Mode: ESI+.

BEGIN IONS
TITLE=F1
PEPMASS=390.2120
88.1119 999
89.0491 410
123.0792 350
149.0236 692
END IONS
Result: Best ion formula, uncertain: C18H32NO8+. This scan alone may not settle the call. Estimated probability 0.83. The spectrum may be mixed. Retention time: 27.2 min. Energy setting: 30.

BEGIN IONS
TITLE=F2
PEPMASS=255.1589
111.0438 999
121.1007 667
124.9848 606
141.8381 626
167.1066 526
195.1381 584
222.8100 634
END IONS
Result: Losses from the precursor: C2H4O2 to 195.1381. Best ion formula, uncertain: C14H23O4+. This scan alone may not settle the call. Estimated probability 0.72. The spectrum may be mixed. Retention time: 27.2 min. Energy setting: 30.

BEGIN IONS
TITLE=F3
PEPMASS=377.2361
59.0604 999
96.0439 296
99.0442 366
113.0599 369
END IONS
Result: Best ion formula, uncertain: C18H34NO7+. What was isolated is the M+1 isotope of that ion. Estimated probability 0.88. The spectrum may be mixed. Retention time: 27.2 min. Energy setting: 30.

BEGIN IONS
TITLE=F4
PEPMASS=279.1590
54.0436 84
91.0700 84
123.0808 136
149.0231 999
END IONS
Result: Fragments: 149.0231 C8H5O3+, 123.0808 C8H11O+. C16H23O4+; most likely C16H22O4 as [M+H]+. No structure assigned. Likely class: Benzene and substituted derivatives. Estimated probability 0.81. The spectrum may be mixed. Retention time: 27.3 min. Energy setting: 30.
Possible structures for C16H22O4 [M+H]+ (probability): Dibutyl phthalate, CCCCOC(=O)c1ccccc1C(=O)OCCCC: 0.26 | Diisobutyl phthalate, CC(C)COC(=O)c1ccccc1C(=O)OCC(C)C: 0.05 | Octyl hydrogen phthalate, CCCCCCCCOC(=O)c1ccccc1C(=O)O: 0.04 | other: 0.65

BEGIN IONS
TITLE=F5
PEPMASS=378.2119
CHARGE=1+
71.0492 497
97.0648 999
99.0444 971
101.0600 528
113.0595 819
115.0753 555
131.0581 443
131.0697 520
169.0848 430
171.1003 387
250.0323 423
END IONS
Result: Composition C17H32NO8+; not identified further. This scan alone may not settle the call. Estimated probability 0.96. Retention time: 27.3 min. Energy setting: 30.

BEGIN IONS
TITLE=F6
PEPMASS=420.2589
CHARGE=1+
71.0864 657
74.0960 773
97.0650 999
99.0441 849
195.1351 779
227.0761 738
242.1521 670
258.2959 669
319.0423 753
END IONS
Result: Best ion formula, uncertain: C20H38NO8+. This scan alone may not settle the call. Estimated probability 0.87. Retention time: 27.3 min. Energy setting: 30.

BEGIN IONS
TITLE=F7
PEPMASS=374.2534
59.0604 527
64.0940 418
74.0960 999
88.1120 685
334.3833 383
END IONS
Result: Best ion formula, uncertain: C19H36NO6+. This scan alone may not settle the call. Estimated probability 0.87. Retention time: 27.3 min. Energy setting: 30.

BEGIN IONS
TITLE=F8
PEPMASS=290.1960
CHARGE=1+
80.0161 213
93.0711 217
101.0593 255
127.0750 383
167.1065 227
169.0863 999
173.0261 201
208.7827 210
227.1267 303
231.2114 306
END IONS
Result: Best ion formula, uncertain: C14H28NO5+. This scan alone may not settle the call. Some main peaks are unassigned, so the spectrum may be mixed. Retention time: 27.3 min. Energy setting: 30.

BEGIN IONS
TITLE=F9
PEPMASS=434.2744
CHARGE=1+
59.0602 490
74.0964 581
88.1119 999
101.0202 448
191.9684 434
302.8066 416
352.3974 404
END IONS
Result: Best ion formula, uncertain: C21H40NO8+. Another ion of the same compound would help confirm this. Some main peaks are unassigned, so the spectrum may be mixed. Retention time: 27.3 min. Energy setting: 30.

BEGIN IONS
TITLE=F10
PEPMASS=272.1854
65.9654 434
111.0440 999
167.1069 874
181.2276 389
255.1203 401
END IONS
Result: Assigned ions: 167.1069 C10H15O2+, 111.0440 C6H7O2+. Best ion formula, uncertain: C14H26NO4+. Estimated probability 0.77. The spectrum may be mixed. Retention time: 27.3 min. Energy setting: 30.

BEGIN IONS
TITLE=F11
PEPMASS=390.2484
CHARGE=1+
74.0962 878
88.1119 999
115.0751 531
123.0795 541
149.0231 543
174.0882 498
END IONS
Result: Best ion formula, uncertain: C19H36NO7+. This scan alone may not settle the call. Estimated probability 0.83. Retention time: 27.3 min. Energy setting: 30.

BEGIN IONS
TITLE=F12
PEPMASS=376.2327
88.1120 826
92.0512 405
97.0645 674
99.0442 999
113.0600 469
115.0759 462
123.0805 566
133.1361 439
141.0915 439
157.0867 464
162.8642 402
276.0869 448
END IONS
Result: Fragments: 99.0442 C5H7O2+, 97.0645 C6H9O+, 88.1120 C5H14N+. Best ion formula, uncertain: C18H34NO7+. Estimated probability 0.67. Retention time: 27.3 min. Energy setting: 30.

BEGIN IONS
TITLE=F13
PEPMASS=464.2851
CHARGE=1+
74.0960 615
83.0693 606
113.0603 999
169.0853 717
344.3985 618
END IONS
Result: Best ion formula, uncertain: C22H42NO9+. This scan alone may not settle the call. Estimated probability 0.74. Retention time: 27.3 min. Energy setting: 30.

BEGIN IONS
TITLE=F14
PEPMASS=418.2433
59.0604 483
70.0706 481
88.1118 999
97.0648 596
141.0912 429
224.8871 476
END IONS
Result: Best ion formula, uncertain: C20H36NO8+. Another ion of the same compound would help confirm this. Estimated probability 0.69. The spectrum may be mixed. Retention time: 27.3 min. Energy setting: 30.

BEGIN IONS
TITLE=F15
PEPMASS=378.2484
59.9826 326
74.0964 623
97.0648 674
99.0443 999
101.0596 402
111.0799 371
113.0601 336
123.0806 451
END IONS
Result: Fragments: 99.0443 C5H7O2+, 97.0648 C6H9O+. Best ion formula, uncertain: C18H36NO7+. Estimated probability 0.87. The spectrum may be mixed. Retention time: 27.3 min. Energy setting: 30.

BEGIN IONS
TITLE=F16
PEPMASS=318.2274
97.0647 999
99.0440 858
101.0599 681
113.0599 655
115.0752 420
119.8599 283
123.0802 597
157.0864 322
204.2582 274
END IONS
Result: Peaks explained: 123.0802 C8H11O+, 115.0752 C6H11O2+, 113.0599 C6H9O2+, 101.0599 C5H9O2+, 99.0440 C5H7O2+, 97.0647 C6H9O+. Best ion formula, uncertain: C16H32NO5+. Estimated probability 0.83. The spectrum may be mixed. Retention time: 27.3 min. Energy setting: 30.

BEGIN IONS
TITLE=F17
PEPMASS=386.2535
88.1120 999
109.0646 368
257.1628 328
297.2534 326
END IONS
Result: Peaks explained: 109.0646 C7H9O+, 88.1120 C5H14N+. Best ion formula, uncertain: C20H36NO6+. Estimated probability 0.62. The spectrum may be mixed. Retention time: 27.3 min. Energy setting: 30.

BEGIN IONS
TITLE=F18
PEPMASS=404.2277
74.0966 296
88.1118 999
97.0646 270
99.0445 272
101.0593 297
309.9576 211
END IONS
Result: Low-mass fragments fit 101.0593 C5H9O2+, 97.0646 C6H9O+, 88.1118 C5H14N+, 74.0966 C4H12N+. No confident formula. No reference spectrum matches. The spectrum may be mixed. Retention time: 27.3 min. Energy setting: 30.

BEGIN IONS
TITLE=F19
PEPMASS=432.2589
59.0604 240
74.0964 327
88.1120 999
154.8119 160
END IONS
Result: Best ion formula, uncertain: C21H38NO8+. This scan alone may not settle the call. Estimated probability 0.76. The spectrum may be mixed. Retention time: 27.3 min. Energy setting: 30.

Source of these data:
Organism or sample type: Caenorhabditis elegans
Mass spectrometer: Thermo Orbitrap ID-X Tribrid
Medium: NGM plates with OP50, 51 mM NaCl
Genotype: osm-8(dr170) mutant
Method: positive mode lipidomics, C18
Time: day 1 adult
Material: whole worms (day 1 adults)
Run details: sample source: C.Elegans tissue
Title: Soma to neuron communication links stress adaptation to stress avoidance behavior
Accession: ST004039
